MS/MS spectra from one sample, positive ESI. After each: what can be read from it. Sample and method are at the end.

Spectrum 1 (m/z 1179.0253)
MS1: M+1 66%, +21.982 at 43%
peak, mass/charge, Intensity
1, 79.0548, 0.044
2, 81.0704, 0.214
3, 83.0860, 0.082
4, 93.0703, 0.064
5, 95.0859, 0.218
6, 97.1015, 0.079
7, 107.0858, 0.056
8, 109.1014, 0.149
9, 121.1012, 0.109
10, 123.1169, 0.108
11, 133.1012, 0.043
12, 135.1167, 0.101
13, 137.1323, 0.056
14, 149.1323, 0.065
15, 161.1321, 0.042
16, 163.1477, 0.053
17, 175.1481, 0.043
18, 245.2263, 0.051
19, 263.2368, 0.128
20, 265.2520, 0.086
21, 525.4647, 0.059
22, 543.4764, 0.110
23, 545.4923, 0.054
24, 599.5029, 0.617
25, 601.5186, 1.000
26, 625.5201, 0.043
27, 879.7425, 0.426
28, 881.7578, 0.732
Likely formula C75H132O8 ([M+NH4]+, ion C75H136NO8+). Elutes at 1032 s. Collision energy 25.
Chance of each structure for C75H132O8 [M+NH4]+: CCC=CCC=CCC=CCCCCCCCC(=O)OC(COC(=O)CCCCCCCC=CCC=CCCCCC)COC(=O)CCCCCC(CCCCCCCCCCC)OC(=O)CCCCCCCC=CCCCCCCCC (in silico), p=0.08; CCC=CCC=CCC=CCCCCCCCC(=O)OC(CCCCCCCCCCCCC)CCCC(=O)OCC(COC(=O)CCCCCCCC=CCCCCCCCC)OC(=O)CCCCCCCC=CCC=CCCCCC (in silico), p=0.04; CCCCCC=CCC=CCCCCCCCC(=O)OCC(COC(=O)CCCCCCCC=CCC(CCCCCC)OC(=O)CCCCCCCC=CCCCCCCCC)OC(=O)CCCCCCCC=CCC=CCCCCC (in silico), p=0.03; something else, p=0.85
Peak assignments: 881.7578 C57H101O6+; 879.7425 C57H99O6+; 265.2520 C18H33O+; 263.2368 C18H31O+; 245.2263 C18H29+; 175.1481 C13H19+; 163.1477 C12H19+; 161.1321 C12H17+; 149.1323 C11H17+; 137.1323 C10H17+; 135.1167 C10H15+; 133.1012 C10H13+; 123.1169 C9H15+; 121.1012 C9H13+; 109.1014 C8H13+; 107.0858 C8H11+; 97.1015 C7H13+; 95.0859 C7H11+; 93.0703 C7H9+; 83.0860 C6H11+; 81.0704 C6H9+; 79.0548 C6H7+

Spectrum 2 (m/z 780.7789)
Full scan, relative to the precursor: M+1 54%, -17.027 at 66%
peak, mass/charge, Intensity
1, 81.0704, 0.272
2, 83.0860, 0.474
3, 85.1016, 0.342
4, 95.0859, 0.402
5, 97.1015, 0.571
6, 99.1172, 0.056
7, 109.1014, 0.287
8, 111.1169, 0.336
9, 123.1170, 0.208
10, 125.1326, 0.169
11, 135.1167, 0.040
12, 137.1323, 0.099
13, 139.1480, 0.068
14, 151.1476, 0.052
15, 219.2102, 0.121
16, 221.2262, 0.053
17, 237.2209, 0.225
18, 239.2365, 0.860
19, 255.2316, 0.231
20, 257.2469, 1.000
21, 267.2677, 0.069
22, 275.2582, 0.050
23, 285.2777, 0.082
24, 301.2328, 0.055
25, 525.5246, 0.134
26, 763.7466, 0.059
Likely formula C50H98O4 ([M+NH4]+, ion C50H102NO4+). Elutes at 1032 s. Collision energy 25.
Chance of each structure for C50H98O4 [M+NH4]+: 18-hexadecanoyloxyoctadecyl hexadecanoate, CCCCCCCCCCCCCCCC(=O)OCCCCCCCCCCCCCCCCCCOC(=O)CCCCCCCCCCCCCCC, p=0.18; CCCCCCCCCCCCCCCCOC(=O)CCCCCCCCCCC(CCCCCC)OC(=O)CCCCCCCCCCCCCCC (in silico), p=0.03; something else, p=0.79
Peak assignments: 525.5246 C34H69O3+; 275.2582 C16H35O3+; 267.2677 C18H35O+; 257.2469 C16H33O2+; 255.2316 C16H31O2+; 239.2365 C16H31O+; 237.2209 C16H29O+; 221.2262 C16H29+; 219.2102 C16H27+; 151.1476 C11H19+; 139.1480 C10H19+; 137.1323 C10H17+; 135.1167 C10H15+; 125.1326 C9H17+; 123.1170 C9H15+; 111.1169 C8H15+; 109.1014 C8H13+; 99.1172 C7H15+; 97.1015 C7H13+; 95.0859 C7H11+; 85.1016 C6H13+; 83.0860 C6H11+; 81.0704 C6H9+

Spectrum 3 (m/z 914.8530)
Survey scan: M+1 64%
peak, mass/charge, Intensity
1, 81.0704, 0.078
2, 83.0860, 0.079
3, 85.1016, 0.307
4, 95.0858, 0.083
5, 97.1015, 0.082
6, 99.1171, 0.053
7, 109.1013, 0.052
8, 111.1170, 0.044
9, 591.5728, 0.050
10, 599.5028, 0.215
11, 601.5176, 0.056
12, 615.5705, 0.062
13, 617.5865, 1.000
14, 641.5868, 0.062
Best ion formula, uncertain: C59H112NO5+. Elutes at 1039 s. Collision energy 25.
Peak assignments: 641.5868 C43H77O3+; 617.5865 C41H77O3+; 615.5705 C41H75O3+; 601.5176 C39H69O4+; 591.5728 C39H75O3+; 111.1170 C8H15+; 109.1013 C8H13+; 99.1171 C7H15+; 97.1015 C7H13+; 95.0858 C7H11+; 85.1016 C6H13+; 83.0860 C6H11+; 81.0704 C6H9+

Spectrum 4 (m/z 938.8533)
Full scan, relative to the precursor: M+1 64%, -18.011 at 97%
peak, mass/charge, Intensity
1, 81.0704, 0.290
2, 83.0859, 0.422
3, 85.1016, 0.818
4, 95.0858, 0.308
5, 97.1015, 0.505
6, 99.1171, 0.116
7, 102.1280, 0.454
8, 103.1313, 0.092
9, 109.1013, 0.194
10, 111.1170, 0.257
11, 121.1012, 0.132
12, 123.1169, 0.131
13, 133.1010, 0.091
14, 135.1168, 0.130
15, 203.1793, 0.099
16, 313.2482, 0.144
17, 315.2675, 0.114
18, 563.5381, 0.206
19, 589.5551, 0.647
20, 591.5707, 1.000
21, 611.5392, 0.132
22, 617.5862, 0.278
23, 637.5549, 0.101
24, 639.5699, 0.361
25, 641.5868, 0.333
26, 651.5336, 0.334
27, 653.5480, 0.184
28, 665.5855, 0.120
Best ion formula, uncertain: C61H112NO5+. Elutes at 1031 s. Collision energy 25.
Peak assignments: 665.5855 C45H77O3+; 641.5868 C43H77O3+; 639.5699 C43H75O3+; 637.5549 C43H73O3+; 617.5862 C41H77O3+; 611.5392 C41H71O3+; 591.5707 C39H75O3+; 589.5551 C39H73O3+; 315.2675 C22H35O+; 203.1793 C15H23+; 135.1168 C10H15+; 133.1010 C10H13+; 123.1169 C9H15+; 121.1012 C9H13+; 111.1170 C8H15+; 109.1013 C8H13+; 99.1171 C7H15+; 97.1015 C7H13+; 95.0858 C7H11+; 85.1016 C6H13+; 83.0859 C6H11+; 81.0704 C6H9+

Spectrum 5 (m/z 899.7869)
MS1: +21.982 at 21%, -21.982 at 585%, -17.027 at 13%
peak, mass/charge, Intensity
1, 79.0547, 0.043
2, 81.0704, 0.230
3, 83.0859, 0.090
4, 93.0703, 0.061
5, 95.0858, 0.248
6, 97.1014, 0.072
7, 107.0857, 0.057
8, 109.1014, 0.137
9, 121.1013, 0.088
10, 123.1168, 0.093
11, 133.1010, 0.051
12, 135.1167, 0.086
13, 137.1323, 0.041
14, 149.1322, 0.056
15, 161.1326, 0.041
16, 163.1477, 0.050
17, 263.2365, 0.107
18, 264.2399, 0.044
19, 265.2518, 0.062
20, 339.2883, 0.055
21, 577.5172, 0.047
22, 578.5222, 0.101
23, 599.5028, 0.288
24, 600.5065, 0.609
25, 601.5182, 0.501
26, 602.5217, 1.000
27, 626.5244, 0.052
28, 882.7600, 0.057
Ion formula C57H104NO6+; adduct and structure open. The selected precursor is its M+1 isotope peak. Elutes at 1034 s. Collision energy 25.

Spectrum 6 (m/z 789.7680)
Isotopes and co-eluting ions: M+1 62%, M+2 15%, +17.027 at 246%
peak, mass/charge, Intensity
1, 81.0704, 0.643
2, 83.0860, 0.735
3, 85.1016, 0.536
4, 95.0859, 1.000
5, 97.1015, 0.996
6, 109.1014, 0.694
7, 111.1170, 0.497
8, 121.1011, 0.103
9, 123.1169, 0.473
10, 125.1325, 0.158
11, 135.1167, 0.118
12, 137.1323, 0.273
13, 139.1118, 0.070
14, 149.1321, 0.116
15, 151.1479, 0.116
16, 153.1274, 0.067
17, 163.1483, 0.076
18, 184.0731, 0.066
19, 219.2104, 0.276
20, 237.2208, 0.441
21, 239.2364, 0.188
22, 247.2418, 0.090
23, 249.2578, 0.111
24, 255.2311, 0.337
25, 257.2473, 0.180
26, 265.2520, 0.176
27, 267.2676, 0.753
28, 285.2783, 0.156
Best ion formula, uncertain: C52H101O4+. Elutes at 1031 s. Collision energy 25.
Peak assignments: 285.2783 C18H37O2+; 267.2676 C18H35O+; 265.2520 C18H33O+; 257.2473 C16H33O2+; 249.2578 C18H33+; 247.2418 C18H31+; 239.2364 C16H31O+; 237.2208 C16H29O+; 219.2104 C16H27+; 163.1483 C12H19+; 153.1274 C10H17O+; 151.1479 C11H19+; 149.1321 C11H17+; 139.1118 C9H15O+; 137.1323 C10H17+; 135.1167 C10H15+; 125.1325 C9H17+; 123.1169 C9H15+; 121.1011 C9H13+; 111.1170 C8H15+; 109.1014 C8H13+; 97.1015 C7H13+; 95.0859 C7H11+; 85.1016 C6H13+; 83.0860 C6H11+; 81.0704 C6H9+

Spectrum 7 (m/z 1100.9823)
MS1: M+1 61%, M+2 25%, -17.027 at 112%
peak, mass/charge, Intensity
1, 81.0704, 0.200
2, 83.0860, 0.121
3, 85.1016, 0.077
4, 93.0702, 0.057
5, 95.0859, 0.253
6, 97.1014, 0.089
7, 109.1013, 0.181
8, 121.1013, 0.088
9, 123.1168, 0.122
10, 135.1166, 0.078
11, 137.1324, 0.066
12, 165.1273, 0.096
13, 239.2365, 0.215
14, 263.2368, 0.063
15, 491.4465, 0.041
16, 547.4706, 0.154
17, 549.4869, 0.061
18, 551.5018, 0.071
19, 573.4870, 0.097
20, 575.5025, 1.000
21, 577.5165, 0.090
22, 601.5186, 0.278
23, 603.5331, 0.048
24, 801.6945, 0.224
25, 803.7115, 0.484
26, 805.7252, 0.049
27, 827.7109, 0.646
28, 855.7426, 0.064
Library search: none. No formula scored well. Low-mass fragments fit 137.1324 C10H17+, 135.1166 C10H15+, 123.1168 C9H15+, 121.1013 C9H13+, 109.1013 C8H13+, 97.1014 C7H13+, 95.0859 C7H11+, 93.0702 C7H9+, 85.1016 C6H13+, 83.0860 C6H11+, 81.0704 C6H9+. Elutes at 1033 s. Collision energy 25.

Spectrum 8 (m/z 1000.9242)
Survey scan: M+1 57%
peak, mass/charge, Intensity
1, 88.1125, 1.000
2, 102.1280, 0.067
Best ion formula, uncertain: C64H122NO6+. A better scan would help confirm this. Elutes at 1031 s. Collision energy 25.

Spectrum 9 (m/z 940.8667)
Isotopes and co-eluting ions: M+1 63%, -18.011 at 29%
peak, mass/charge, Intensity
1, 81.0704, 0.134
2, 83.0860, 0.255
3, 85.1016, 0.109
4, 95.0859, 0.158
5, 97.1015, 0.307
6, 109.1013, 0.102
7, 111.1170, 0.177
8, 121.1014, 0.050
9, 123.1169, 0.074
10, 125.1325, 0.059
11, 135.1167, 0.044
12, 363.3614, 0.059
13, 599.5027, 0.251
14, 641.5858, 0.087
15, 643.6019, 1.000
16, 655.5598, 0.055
Likely formula C61H110O5 ([M+NH4]+, ion C61H114NO5+). Likely class: Glycerolipids. Elutes at 1038 s. Collision energy 25.
Peak assignments: 643.6019 C43H79O3+; 641.5858 C43H77O3+; 599.5027 C39H67O4+; 363.3614 C25H47O+; 135.1167 C10H15+; 125.1325 C9H17+; 123.1169 C9H15+; 121.1014 C9H13+; 111.1170 C8H15+; 109.1013 C8H13+; 97.1015 C7H13+; 95.0859 C7H11+; 85.1016 C6H13+; 83.0860 C6H11+; 81.0704 C6H9+

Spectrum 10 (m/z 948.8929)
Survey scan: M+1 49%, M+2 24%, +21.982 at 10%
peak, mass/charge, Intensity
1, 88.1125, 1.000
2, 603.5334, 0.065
Best ion formula, uncertain: C60H118NO6+. A better scan would help confirm this. Elutes at 1032 s. Collision energy 25.

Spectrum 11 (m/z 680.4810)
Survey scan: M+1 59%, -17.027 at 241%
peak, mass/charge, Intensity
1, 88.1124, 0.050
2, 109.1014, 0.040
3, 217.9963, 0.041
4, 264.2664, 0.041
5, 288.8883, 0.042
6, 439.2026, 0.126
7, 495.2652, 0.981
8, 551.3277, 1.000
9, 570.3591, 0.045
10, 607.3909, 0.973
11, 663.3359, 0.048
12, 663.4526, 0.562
[M+NH4]+ of C42H63O4P; probably Tris(2,4-di-tert-butylphenyl)phosphate, CC(C)(C)c1ccc(OP(=O)(Oc2ccc(C(C)(C)C)cc2C(C)(C)C)Oc2ccc(C(C)(C)C)cc2C(C)(C)C)c(C(C)(C)C)c1 or a near isomer. Elutes at 1038 s. Collision energy 25.
Chance of each structure for C42H63O4P [M+NH4]+: Tris(2,4-di-tert-butylphenyl)phosphate, CC(C)(C)c1ccc(OP(=O)(Oc2ccc(C(C)(C)C)cc2C(C)(C)C)Oc2ccc(C(C)(C)C)cc2C(C)(C)C)c(C(C)(C)C)c1, p=0.36; tris(3,5-ditert-butylphenyl) phosphate, CC(C)(C)c1cc(OP(=O)(Oc2cc(C(C)(C)C)cc(C(C)(C)C)c2)Oc2cc(C(C)(C)C)cc(C(C)(C)C)c2)cc(C(C)(C)C)c1, p=0.04; something else, p=0.60
Peak assignments: 663.4526 C42H64O4P+ (NH3 lost); 607.3909 C38H56O4P+ (C4H11N lost); 551.3277 C34H48O4P+; 495.2652 C30H40O4P+; 439.2026 C26H32O4P+; 109.1014 C8H13+

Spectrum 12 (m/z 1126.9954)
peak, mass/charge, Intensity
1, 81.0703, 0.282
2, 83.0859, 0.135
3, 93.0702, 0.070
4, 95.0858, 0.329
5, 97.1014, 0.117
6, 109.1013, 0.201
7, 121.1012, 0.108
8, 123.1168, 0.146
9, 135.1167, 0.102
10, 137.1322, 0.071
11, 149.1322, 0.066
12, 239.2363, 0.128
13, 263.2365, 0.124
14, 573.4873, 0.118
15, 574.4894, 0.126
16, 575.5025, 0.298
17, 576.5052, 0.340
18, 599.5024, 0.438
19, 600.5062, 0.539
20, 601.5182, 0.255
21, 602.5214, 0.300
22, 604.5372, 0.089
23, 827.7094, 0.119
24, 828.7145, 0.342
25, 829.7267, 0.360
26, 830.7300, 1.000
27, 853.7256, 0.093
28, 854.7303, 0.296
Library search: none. No formula scored well. Low-mass fragments fit 149.1322 C11H17+, 137.1322 C10H17+, 135.1167 C10H15+, 123.1168 C9H15+, 121.1012 C9H13+, 109.1013 C8H13+, 97.1014 C7H13+, 95.0858 C7H11+, 93.0702 C7H9+, 83.0859 C6H11+, 81.0703 C6H9+. Elutes at 1031 s. Collision energy 25.

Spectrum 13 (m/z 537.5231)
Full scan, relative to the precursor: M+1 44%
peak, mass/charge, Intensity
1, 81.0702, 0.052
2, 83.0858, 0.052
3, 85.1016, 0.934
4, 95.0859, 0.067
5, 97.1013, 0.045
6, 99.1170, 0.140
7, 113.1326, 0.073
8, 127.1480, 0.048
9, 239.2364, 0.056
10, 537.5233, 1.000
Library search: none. Ranked ion formulas (unconfirmed): C35H69O3+ 0.87. The first would be C35H68O3 as [M+H]+. Under C35H69O3+: peaks explained: 239.2364 C16H31O+, 127.1480 C9H19+, 113.1326 C8H17+, 99.1170 C7H15+, 97.1013 C7H13+, 95.0859 C7H11+, 85.1016 C6H13+, 83.0858 C6H11+, 81.0702 C6H9+. Elutes at 1038 s. Collision energy 25.

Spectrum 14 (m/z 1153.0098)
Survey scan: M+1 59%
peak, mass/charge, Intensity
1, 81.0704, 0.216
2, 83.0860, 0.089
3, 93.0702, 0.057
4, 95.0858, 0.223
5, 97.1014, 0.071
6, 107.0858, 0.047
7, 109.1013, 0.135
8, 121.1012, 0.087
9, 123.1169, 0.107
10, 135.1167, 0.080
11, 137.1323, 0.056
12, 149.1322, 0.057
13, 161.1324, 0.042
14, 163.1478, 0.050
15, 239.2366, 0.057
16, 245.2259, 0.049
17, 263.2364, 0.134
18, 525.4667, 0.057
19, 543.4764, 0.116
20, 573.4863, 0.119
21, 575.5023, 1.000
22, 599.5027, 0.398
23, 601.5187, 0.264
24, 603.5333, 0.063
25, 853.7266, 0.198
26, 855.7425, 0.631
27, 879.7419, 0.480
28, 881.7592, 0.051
Best ion formula, uncertain: C73H134NO8+. Elutes at 1031 s. Collision energy 25.
Peak assignments: 881.7592 C57H101O6+; 879.7419 C57H99O6+; 855.7425 C55H99O6+; 853.7266 C55H97O6+; 263.2364 C18H31O+; 245.2259 C18H29+; 239.2366 C16H31O+; 163.1478 C12H19+; 161.1324 C12H17+; 149.1322 C11H17+; 137.1323 C10H17+; 135.1167 C10H15+; 123.1169 C9H15+; 121.1012 C9H13+; 109.1013 C8H13+; 107.0858 C8H11+; 97.1014 C7H13+; 95.0858 C7H11+; 93.0702 C7H9+; 83.0860 C6H11+; 81.0704 C6H9+

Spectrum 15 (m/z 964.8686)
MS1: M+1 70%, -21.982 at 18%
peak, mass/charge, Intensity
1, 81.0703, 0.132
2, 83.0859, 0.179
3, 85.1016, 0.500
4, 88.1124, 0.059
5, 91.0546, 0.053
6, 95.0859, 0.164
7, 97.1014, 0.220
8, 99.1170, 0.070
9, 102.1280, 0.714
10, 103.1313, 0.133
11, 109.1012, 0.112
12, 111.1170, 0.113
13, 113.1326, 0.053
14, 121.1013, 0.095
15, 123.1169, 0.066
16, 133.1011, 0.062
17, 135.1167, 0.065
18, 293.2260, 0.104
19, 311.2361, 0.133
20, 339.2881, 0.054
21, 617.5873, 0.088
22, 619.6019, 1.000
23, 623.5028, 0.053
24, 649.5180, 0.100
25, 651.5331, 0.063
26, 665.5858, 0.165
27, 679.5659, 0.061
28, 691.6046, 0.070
Best ion formula, uncertain: C63H114NO5+. This ion alone may not settle the call. Elutes at 1040 s. Collision energy 25.
Peak assignments: 691.6046 C47H79O3+; 679.5659 C45H75O4+; 665.5858 C45H77O3+; 651.5331 C43H71O4+; 623.5028 C41H67O4+; 619.6019 C41H79O3+; 617.5873 C41H77O3+; 293.2260 C22H29+; 135.1167 C10H15+; 133.1011 C10H13+; 123.1169 C9H15+; 121.1013 C9H13+; 113.1326 C8H17+; 111.1170 C8H15+; 109.1012 C8H13+; 102.1280 C6H16N+; 99.1170 C7H15+; 97.1014 C7H13+; 95.0859 C7H11+; 91.0546 C7H7+; 88.1124 C5H14N+; 85.1016 C6H13+; 83.0859 C6H11+; 81.0703 C6H9+

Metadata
Sample origin: Mus musculus
Mass spectrometer: Thermo Q Exactive Plus Orbitrap
Time: 3 h NAC
Method: positive mode, reversed phase C18
Material: liver
Treatment: 24 h fasting then N-acetylcysteine
Genotype: wild type
Sample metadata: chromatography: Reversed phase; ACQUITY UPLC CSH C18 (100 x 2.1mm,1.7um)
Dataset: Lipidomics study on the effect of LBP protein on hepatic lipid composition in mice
